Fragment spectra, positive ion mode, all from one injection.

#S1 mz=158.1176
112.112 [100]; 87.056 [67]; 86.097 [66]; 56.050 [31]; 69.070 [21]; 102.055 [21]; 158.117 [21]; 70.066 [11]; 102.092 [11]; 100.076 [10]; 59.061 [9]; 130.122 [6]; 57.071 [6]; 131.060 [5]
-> Ion C8H16NO2+, likely [M+H]+ of C8H15NO2; structure open. (p = 0.86). RT 11.4 min.
Possible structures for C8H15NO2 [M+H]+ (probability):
2-(ethenylamino)-4-methylpentanoic acid, C=CNC(CC(C)C)C(=O)O, p=0.13
2-methyl-4-(2-methylpropyl)-1,3-oxazolidin-5-one, CC(C)CC1NC(C)OC1=O, p=0.04
none of these, p=0.83
Peaks:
158.117 C8H16NO2+ precursor
130.122 C7H16NO+ loss of CO
112.112 C7H14N+ loss of CH2O2
102.092 C5H12NO+ loss of C3H4O
102.055 C4H8NO2+ loss of C4H8
100.076 C5H10NO+ loss of C3H6O
86.097 C5H12N+ loss of C3H4O2
70.066 C4H8N+ loss of C4H8O2
69.070 C5H9+ loss of C3H7NO2
57.071 C4H9+
56.050 C3H6N+

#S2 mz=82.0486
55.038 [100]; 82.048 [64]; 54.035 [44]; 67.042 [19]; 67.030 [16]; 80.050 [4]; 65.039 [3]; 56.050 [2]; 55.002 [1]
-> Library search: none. No confident formula. Neutral losses: HCN to 55.038. RT 11.1 min.

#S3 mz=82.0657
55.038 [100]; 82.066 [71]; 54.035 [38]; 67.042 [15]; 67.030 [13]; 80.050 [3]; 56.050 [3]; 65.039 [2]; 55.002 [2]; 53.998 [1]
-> Ion C5H8N+, likely [M+H]+ of C5H7N; structure open. RT 11.1 min.

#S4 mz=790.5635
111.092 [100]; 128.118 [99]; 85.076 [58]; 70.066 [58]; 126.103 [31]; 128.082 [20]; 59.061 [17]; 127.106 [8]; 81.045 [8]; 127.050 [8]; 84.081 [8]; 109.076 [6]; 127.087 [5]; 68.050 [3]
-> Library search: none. No confident formula. Small ions: 128.118 C6H14N3+, 128.082 C5H10N3O+, 127.050 C5H7N2O2+, 126.103 C6H12N3+, 111.092 C6H11N2+, 109.076 C6H9N2+, 85.076 C4H9N2+, 84.081 C5H10N+, 81.045 C4H5N2+, 70.066 C4H8N+, 59.061 C2H7N2+. RT 11.1 min.

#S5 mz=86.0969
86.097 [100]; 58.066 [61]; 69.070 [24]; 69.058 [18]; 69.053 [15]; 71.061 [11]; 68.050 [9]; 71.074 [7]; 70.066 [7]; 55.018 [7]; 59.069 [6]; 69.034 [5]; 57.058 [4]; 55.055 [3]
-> Ion C5H12N+, likely [M+H]+ of C5H11N; structure open. (p = 0.78). RT 11.3 min.
Possible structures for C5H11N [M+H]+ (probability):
pentan-3-imine, CCC(=N)CC, p=0.06
pentan-2-imine, CCCC(C)=N, p=0.04
none of these, p=0.90
Peaks:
86.097 C5H12N+ precursor
70.066 C4H8N+ loss of CH4
69.070 C5H9+ loss of NH3
58.066 C3H8N+ loss of C2H4
55.055 C4H7+ loss of CH5N

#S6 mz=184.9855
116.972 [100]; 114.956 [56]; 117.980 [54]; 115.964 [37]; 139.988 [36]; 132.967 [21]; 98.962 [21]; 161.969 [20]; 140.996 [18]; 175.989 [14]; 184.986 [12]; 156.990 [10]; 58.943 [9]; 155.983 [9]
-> Likely inorganic or metal-containing ion. (p = 0.80). RT 11.4 min.

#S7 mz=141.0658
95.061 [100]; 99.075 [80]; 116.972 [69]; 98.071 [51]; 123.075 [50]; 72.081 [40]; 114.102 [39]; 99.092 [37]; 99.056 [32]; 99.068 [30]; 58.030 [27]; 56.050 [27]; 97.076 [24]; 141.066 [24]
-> Ion C6H9N2O2+, likely [M+H]+ of C6H8N2O2; structure open. RT 11.3 min.

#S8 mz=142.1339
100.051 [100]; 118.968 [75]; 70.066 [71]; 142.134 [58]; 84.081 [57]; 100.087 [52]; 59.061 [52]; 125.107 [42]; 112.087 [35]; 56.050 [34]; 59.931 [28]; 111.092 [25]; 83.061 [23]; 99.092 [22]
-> Ion formula C7H16N3+; adduct and structure open. (p = 0.99). RT 11.2 min.
Peaks:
142.134 C7H16N3+ precursor
125.107 C7H13N2+ loss of NH3
112.087 C5H10N3+ loss of C2H6
111.092 C6H11N2+ loss of CH5N
100.087 C4H10N3+ loss of C3H6
99.092 C5H11N2+ loss of C2H5N
84.081 C5H10N+ loss of C2H6N2
83.061 C4H7N2+ loss of C3H9N
70.066 C4H8N+ loss of C3H8N2
59.061 C2H7N2+ loss of C5H9N
56.050 C3H6N+ loss of C4H10N2

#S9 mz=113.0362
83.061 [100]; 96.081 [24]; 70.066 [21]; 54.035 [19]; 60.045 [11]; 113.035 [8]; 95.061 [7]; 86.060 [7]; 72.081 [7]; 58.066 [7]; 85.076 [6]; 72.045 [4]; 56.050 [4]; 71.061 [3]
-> Ion C4H5N2O2+, likely [M+H]+ of C4H4N2O2; structure open. Some main peaks are unassigned, so the spectrum may be mixed. RT 11.3 min.

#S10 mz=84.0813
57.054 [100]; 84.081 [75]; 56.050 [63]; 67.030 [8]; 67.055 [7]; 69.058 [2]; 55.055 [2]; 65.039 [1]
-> Ion C5H10N+, likely [M+H]+ of C5H9N; structure open. RT 11.2 min.

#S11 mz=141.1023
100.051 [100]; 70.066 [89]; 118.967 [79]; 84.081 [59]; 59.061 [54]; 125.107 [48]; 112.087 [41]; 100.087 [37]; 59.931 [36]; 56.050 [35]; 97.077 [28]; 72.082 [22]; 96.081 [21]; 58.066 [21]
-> Best ion formula, uncertain: C7H13N2O+. (p = 0.85). RT 11.2 min.
Peaks:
97.077 C5H9N2+ loss of C2H4O
96.081 C6H10N+ loss of CH3NO
84.081 C5H10N+ loss of C2H3NO
72.082 C4H10N+ loss of C3H3NO
70.066 C4H8N+ loss of C3H5NO
59.061 C2H7N2+ loss of C5H6O
58.066 C3H8N+ loss of C4H5NO
56.050 C3H6N+ loss of C4H7NO

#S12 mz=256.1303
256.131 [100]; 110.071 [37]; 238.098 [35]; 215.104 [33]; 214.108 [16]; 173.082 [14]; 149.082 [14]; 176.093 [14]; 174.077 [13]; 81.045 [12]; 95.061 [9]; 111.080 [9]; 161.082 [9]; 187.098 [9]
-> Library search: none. No confident formula. Small ions: 110.071 C5H8N3+, 95.061 C5H7N2+, 81.045 C4H5N2+. RT 11.3 min.

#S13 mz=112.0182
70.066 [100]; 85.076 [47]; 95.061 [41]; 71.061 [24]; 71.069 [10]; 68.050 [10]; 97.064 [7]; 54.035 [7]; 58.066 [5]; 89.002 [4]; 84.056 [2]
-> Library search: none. No confident formula. RT 11.1 min.

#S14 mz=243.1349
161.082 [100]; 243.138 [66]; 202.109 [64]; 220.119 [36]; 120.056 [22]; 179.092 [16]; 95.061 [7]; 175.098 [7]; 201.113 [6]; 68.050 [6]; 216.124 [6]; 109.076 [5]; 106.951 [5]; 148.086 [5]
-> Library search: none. No confident formula. Small ions: 120.056 C6H6N3+, 109.076 C6H9N2+, 95.061 C5H7N2+, 68.050 C4H6N+. RT 11.2 min.

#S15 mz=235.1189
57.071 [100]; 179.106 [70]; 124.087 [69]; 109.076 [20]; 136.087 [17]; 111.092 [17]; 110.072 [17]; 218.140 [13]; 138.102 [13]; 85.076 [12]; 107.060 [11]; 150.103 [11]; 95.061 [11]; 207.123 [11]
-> Ion C11H15N4O2+, likely [M+H]+ of C11H14N4O2; structure open. (p = 0.76). RT 11.3 min.
Possible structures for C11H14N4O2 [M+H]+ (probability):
Cyclo(his-pro), O=C1C(Cc2cnc[nH]2)N=C(O)C2CCCN12, p=0.39
none of these, p=0.61
Peaks:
179.106 C9H13N3O+•
150.103 C8H12N3+ loss of C3H3NO2
138.102 C7H12N3+ loss of C4H3NO2
136.087 C7H10N3+ loss of C4H5NO2
124.087 C6H10N3+
111.092 C6H11N2+
110.072 C5H8N3+
109.076 C6H9N2+
107.060 C6H7N2+
95.061 C5H7N2+
85.076 C4H9N2+
57.071 C4H9+

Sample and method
MS platform: Q Exactive Plus
Preparation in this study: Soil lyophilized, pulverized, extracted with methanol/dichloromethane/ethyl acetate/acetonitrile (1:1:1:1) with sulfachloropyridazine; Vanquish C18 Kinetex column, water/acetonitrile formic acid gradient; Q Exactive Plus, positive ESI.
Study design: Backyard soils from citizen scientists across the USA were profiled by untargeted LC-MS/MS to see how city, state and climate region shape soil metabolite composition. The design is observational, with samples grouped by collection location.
Setting: city: Knoxville
Material: backyard soil
Extract: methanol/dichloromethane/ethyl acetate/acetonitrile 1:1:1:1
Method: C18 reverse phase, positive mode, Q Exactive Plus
State: TN
Data set: Universtiy of Oklahoma USA soils 2019
